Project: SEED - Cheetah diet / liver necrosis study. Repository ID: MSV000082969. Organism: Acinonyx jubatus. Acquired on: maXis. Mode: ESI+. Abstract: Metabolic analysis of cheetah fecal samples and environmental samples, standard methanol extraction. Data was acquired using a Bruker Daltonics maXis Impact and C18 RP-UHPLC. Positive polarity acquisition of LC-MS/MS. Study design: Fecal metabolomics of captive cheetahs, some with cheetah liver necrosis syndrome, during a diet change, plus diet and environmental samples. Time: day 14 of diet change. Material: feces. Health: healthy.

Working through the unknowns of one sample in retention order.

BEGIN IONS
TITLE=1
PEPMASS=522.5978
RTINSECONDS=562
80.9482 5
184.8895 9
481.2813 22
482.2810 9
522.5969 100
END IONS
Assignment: Ion formula C36H76N+; adduct and structure open.

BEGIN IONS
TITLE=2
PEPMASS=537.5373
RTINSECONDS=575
242.8468 5
281.2968 13
282.2797 100 C18H36NO+
283.2841 19
284.2897 6
299.3059 30 C18H39N2O+
300.3097 6
408.7869 6
497.2745 5
499.2681 5
535.4738 5
537.5315 10 precursor
END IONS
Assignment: Tentatively N-[2-(hexadecanoylamino)ethyl]hexadecanamide, CCCCCCCCCCCCCCCC(=O)NCCNC(=O)CCCCCCCCCCCCCCC or a related isomer (C34H68N2O2, [M+H]+). Class: Fatty Acyls. This scan alone may not settle the call. (p = 0.66).
Chance of each structure for C34H68N2O2 [M+H]+: N-[2-(hexadecanoylamino)ethyl]hexadecanamide, CCCCCCCCCCCCCCCC(=O)NCCNC(=O)CCCCCCCCCCCCCCC, p=0.66; none of these, p=0.34

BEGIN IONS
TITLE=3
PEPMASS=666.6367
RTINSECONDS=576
80.9483 7
225.0470 6
239.0944 6
283.2650 19
284.8114 9
309.2808 13
311.2957 100 C20H39O2+
312.3013 20
341.0218 5
355.0738 8
359.0288 5
664.6241 13
666.6362 21 precursor
END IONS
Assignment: Best ion formula, uncertain: C42H84NO4+. (p = 0.64).
Chance of each structure for C42H84NO4 [M]+: dimethylbis[2-(octadecanoyloxy)ethyl]azanium, CCCCCCCCCCCCCCCCCC(=O)OCC[N+](C)(C)CCOC(=O)CCCCCCCCCCCCCCCCC, p=0.30; none of these, p=0.70

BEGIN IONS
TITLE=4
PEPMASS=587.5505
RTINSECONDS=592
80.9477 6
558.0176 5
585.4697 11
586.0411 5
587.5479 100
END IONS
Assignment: Ion formula C36H72N2NaO2+; adduct and structure open. This ion alone may not settle the call.

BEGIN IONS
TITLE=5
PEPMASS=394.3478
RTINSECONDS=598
134.0968 21 C9H12N+
322.2523 5 C23H32N+ (*C(C)(C)c1ccc(Nc2ccc(C(C)(C)CC(C)(C)C)cc2)cc1)
323.2611 10 C23H33N+•
394.3464 100 precursor
END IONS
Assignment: Likely DODPA, CC(C)(C)CC(C)(C)c1ccc(Nc2ccc(C(C)(C)CC(C)(C)C)cc2)cc1 (C28H43N, [M+H]+). Class: Benzene and substituted derivatives. (p = 0.70).
Chance of each structure for C28H43N [M+H]+: DODPA, CC(C)(C)CC(C)(C)c1ccc(Nc2ccc(C(C)(C)CC(C)(C)C)cc2)cc1, p=0.70; CCCCCC(C)(C)c1ccc(Nc2ccc(C(C)(C)CCCCC)cc2)cc1, p=0.12; CCC(C)(C)C(C)(C)c1ccc(Nc2ccc(C(C)(C)C(C)(C)CC)cc2)cc1, p=0.04; none of these, p=0.14

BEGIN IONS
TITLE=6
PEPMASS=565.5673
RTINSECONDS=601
281.2960 18 C18H37N2+
282.2799 99 C18H36NO+
283.2834 20
299.3059 22 C18H39N2O+
300.3087 5
309.3275 18 C20H41N2+
310.3112 100 C20H40NO+
311.3138 25
327.3371 22 C20H43N2O+
328.3407 5
565.5663 7 precursor
END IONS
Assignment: [M+H]+ of C36H72N2O2; probably N-[2-(hexadecanoylamino)ethyl]octadecanamide, CCCCCCCCCCCCCCCCCC(=O)NCCNC(=O)CCCCCCCCCCCCCCC or a near isomer. Class: Fatty Acyls. (p = 0.73).
Chance of each structure for C36H72N2O2 [M+H]+: N-[2-(hexadecanoylamino)ethyl]octadecanamide, CCCCCCCCCCCCCCCCCC(=O)NCCNC(=O)CCCCCCCCCCCCCCC, p=0.73; none of these, p=0.27

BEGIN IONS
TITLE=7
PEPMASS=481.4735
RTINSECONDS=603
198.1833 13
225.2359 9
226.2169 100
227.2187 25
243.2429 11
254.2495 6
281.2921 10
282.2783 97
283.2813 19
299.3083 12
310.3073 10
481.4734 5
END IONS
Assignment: Ranked ion formulas (unconfirmed): C30H61N2O2+, score 0.47.

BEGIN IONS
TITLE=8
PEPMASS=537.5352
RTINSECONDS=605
253.0436 8
281.3012 11
282.2796 100 C18H36NO+
283.2848 20
299.3065 26 C18H39N2O+
300.3092 9
309.1110 7
318.7987 6
336.8021 7
363.7877 9
365.1664 9
371.1639 6
381.7937 6
408.7845 4
426.7956 8
453.7841 6
499.2733 5
535.3498 4
537.5359 6 precursor
END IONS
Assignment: Tentatively N-[2-(hexadecanoylamino)ethyl]hexadecanamide, CCCCCCCCCCCCCCCC(=O)NCCNC(=O)CCCCCCCCCCCCCCC or a related isomer (C34H68N2O2, [M+H]+). Class: Fatty Acyls. (p = 0.64).
Chance of each structure for C34H68N2O2 [M+H]+: N-[2-(hexadecanoylamino)ethyl]hexadecanamide, CCCCCCCCCCCCCCCC(=O)NCCNC(=O)CCCCCCCCCCCCCCC, p=0.64; none of these, p=0.36
